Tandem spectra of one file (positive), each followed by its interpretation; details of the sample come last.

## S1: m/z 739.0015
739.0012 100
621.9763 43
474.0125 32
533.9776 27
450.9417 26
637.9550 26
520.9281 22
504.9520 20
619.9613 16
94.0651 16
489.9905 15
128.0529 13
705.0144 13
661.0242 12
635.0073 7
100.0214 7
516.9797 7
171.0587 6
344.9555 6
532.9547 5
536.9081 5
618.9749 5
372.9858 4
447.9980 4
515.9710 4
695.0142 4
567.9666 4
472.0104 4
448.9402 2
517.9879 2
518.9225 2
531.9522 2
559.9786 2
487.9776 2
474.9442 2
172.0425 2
Neutral losses: H2S to 705.0144. Fragments with one fitting formula: 94.0651 C6H8N+. Formula: undetermined. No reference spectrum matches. It comes off at 5.1 min.

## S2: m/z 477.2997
249.1845 100 C16H25O2+
181.1010 91 C14H13+
205.1011 53 C16H13+
239.2003 49 C15H27O2+
223.1117 39 C16H15O+
261.1845 39 C17H25O2+
241.1218 32 C16H17O2+
179.0855 26 C14H11+
165.0908 20 C10H13O2+
195.1165 18 C15H15+
141.0698 16 C11H9+
221.1533 16 C14H21O2+
275.1999 16 C18H27O2+
167.0852 16 C13H11+
137.0596 16 C8H9O2+
177.0910 15 C11H13O2+
191.1064 12 C12H15O2+
155.0853 12 C12H11+
197.0958 11 C14H13O+
195.0800 10 C14H11O+
129.0696 9 C10H9+
143.0854 9 C11H11+
149.0595 8 C9H9O2+
263.2001 8 C17H27O2+
169.1006 8 C13H13+
233.1538 7 C15H21O2+
166.0776 6
215.1066 6 C14H15O2+
185.0961 5 C13H13O+
179.1066 5 C11H15O2+
430.9996 5
458.9912 5
199.1118 4 C14H15O+
157.1014 4 C12H13+
Tentative composition C31H41O4+. This scan alone may not settle the call. It comes off at 5.1 min.

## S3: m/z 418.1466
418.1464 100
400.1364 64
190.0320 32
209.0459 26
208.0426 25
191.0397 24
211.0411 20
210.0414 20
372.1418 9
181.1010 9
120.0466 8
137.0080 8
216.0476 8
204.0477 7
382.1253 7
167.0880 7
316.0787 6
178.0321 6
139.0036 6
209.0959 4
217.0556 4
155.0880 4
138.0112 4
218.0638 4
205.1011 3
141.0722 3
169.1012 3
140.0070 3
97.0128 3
Neutral losses: H2O to 400.1364, 2 H2O to 382.1253, CH2O2 to 372.1418. Candidate ion formulas, none certain: C17H28N3O5S2+ 0.36. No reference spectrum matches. It comes off at 5.1 min.

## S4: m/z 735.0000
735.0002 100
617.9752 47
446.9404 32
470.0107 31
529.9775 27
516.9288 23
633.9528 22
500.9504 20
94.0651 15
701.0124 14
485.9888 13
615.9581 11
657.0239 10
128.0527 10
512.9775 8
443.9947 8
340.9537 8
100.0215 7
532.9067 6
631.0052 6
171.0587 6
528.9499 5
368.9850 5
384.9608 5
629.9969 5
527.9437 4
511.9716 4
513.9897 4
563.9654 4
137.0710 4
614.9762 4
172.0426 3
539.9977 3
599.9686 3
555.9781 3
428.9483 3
Neutral losses: H2S to 701.0124. Fragments with one fitting formula: 137.0710 C7H9N2O+, 94.0651 C6H8N+. Formula: undetermined. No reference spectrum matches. It comes off at 5.1 min.

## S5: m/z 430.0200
310.9801 100 C13H9Cl2N2OS+ (loss of C7H5NO)
430.0175 39 C20H14Cl2N3O2S+ (precursor)
278.0005 11
276.9928 6 C13H7Cl2N2O+ (loss of C7H7NOS)
Tentative composition C20H14Cl2N3O2S+. This ion alone may not settle the call. It comes off at 5.1 min.

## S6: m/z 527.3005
277.1795 100 C17H25O3+
155.0857 75 C12H11+
249.1846 71 C16H25O2+
141.0695 57 C11H9+
153.0909 56 C9H13O2+
179.0849 47 C14H11+
197.0958 38 C14H13O+
221.1909 27 C15H25O+
95.0854 27 C7H11+
295.1900 26 C17H27O4+
169.1012 25 C13H13+
231.1742 25 C16H23O+
123.0804 24 C8H11O+
131.0485 23 C9H7O+
93.0699 23 C7H9+
107.0853 23 C8H11+
147.0802 23 C10H11O+
183.0800 22 C13H11O+
181.1006 19 C14H13+
137.0961 14 C9H13O+
279.1956 13 C17H27O3+
129.0697 13 C10H9+
167.0856 13 C13H11+
91.0543 13 C7H7+
109.1011 12 C8H13+
165.0913 12 C10H13O2+
111.0441 12 C6H7O2+
95.0490 11 C6H7O+
79.0542 11 C6H7+
109.0648 11 C7H9O+
117.0696 11 C9H9+
97.0648 11 C6H9O+
85.1011 10 C6H13+
81.0700 10 C6H9+
105.0699 10 C8H9+
181.0644 10 C13H9O+
Tentative composition C31H43O7+. It comes off at 5.2 min.

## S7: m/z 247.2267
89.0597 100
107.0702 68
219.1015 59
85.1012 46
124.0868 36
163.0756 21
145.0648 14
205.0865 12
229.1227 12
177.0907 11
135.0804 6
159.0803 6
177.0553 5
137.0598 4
Fragments with one fitting formula: 107.0702 C4H11O3+, 89.0597 C4H9O2+, 85.1012 C6H13+. Possible markers: 89.0597 (polyethylene glycol unit). Formula: undetermined. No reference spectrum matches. It comes off at 5.2 min.

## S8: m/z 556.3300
181.1010 100 C14H13+
197.1323 89 C15H17+
171.1167 41 C13H15+
133.1011 34 C10H13+
217.1221 33 C14H17O2+
143.0855 33 C11H11+
141.0699 32 C11H9+
243.1374 31 C16H19O2+
159.0806 28 C11H11O+
129.0697 28 C10H9+
155.0855 22 C12H11+
105.0698 19 C8H9+
225.1273 19 C16H17O+
215.1426 18 C15H19O+
169.1011 18 C13H13+
117.0697 15 C9H9+
207.1167 14 C16H15+
113.0599 14 C6H9O2+
131.0853 13 C10H11+
133.0647 12 C9H9O+
199.1119 9 C14H15O+
183.1171 8 C14H15+
166.0773 7
261.1480 7 C16H21O3+
157.1011 7 C12H13+
179.0852 7 C14H11+
145.1010 6 C11H13+
201.1271 6 C14H17O+
157.0648 6 C11H9O+
245.1528 5 C16H21O2+
Likely formula C32H42O7 ([M+NH4]+, ion C32H46NO7+). It comes off at 5.1 min.

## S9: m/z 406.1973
306.1692 100 C17H24NO4+ (loss of C3H4N2O2)
218.0811 87 C12H12NO3+ (loss of C8H16N2O3)
331.1647 36 C18H23N2O4+ (loss of C2H5NO2)
190.0862 22 C11H12NO2+
148.0394 10 C8H6NO2+
305.1854 6 C17H25N2O3+ (loss of C3H3NO3)
Tentative composition C20H28N3O6+. Class: Carboxylic acids and derivatives. It comes off at 5.1 min.

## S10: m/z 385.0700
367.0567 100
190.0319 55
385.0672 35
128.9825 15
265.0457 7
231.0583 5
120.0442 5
Candidate ion formulas, none certain: C16H18FN2O4S2+ 0.20. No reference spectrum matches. It comes off at 5.1 min.

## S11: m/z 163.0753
105.0335 100 C7H5O+ (loss of C3H6O)
163.0754 25 C10H11O2+ (precursor)
Likely formula C10H10O2 ([M+H]+, ion C10H11O2+). It comes off at 5.3 min.
Structure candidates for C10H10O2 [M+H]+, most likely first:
  Allyl benzoate, C=CCOC(=O)c1ccccc1, p=0.36
  Benzoylacetone, CC(=O)CC(=O)c1ccccc1, p=0.20
  1-(7-methoxycyclohepta-1,3,4,6-tetraen-1-yl)ethanone, COC1=CC=C=CC=C1C(C)=O, p=0.15
  something else, p=0.29

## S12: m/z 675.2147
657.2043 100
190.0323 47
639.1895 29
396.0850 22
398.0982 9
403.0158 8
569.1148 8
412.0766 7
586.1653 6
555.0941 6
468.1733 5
Neutral losses: H2O to 657.2043. Candidate ion formulas, none certain: C28H34F3N4O12+ 0.50. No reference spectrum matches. It comes off at 5.2 min.

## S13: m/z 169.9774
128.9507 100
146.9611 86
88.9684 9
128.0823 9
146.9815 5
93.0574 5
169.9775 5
Reads as inorganic or metal-containing ion. It comes off at 5.2 min.

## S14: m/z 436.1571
418.1467 100 C25H24NO3S+ (loss of H2O)
400.1362 83 C25H22NO2S+ (loss of 2 H2O)
190.0319 47 C10H8NOS+
191.0397 34 C10H9NOS+•
216.0476 13 C12H10NOS+
372.1414 13 C24H22NOS+ (loss of CH2O2 + H2O)
181.1010 13 C14H13+
204.0477 11 C11H10NOS+
382.1256 10 C25H20NOS+ (loss of 3 H2O)
316.0787 9 C20H14NOS+ (loss of C5H12O3)
167.0854 8 C13H11+
155.0854 6 C12H11+
209.0959 6 C15H13O+
120.0442 6 C7H6NO+
217.0556 6
218.0633 5 C12H12NOS+
205.1012 5 C16H13+
169.1011 5 C13H13+
97.0106 5 C5H5S+
141.0697 4 C11H9+
Tentative composition C25H26NO4S+. This scan alone may not settle the call. It comes off at 5.1 min.

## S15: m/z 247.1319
247.1325 100 C15H19O3+ (precursor)
219.1016 67 C13H15O3+ (loss of C2H4)
124.0868 26
163.0754 23 C10H11O2+ (loss of C5H8O)
145.0647 19 C10H9O+ (loss of C5H10O2)
205.0855 19 C12H13O3+ (loss of C3H6)
135.0805 13 C9H11O+ (loss of C6H8O2)
229.1224 13 C15H17O2+ (loss of H2O)
177.0910 12 C11H13O2+ (loss of C4H6O)
177.0546 11 C10H9O3+ (loss of C5H10)
137.0600 9 C8H9O2+ (loss of C7H10O)
201.1280 4 C14H17O+ (loss of CH2O2)
85.1011 4 C6H13+ (loss of C9H6O3)
131.0854 4 C10H11+ (loss of C5H8O3)
89.0596 3
159.0804 3 C11H11O+ (loss of C4H8O2)
Tentative composition C15H19O3+. It comes off at 5.1 min.

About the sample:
Source: Pseudomonas
Instrument: Q Exactive
Preparation in this study: Crude Pseudomonas extract fractionated by SPE (20-100%) and numbered chromatographic fractions; LC-MS/MS on a Q Exactive.
Fraction: 14
Data set: Fractions Pseudomonas
Keywords: Bioactivity guided fractionation
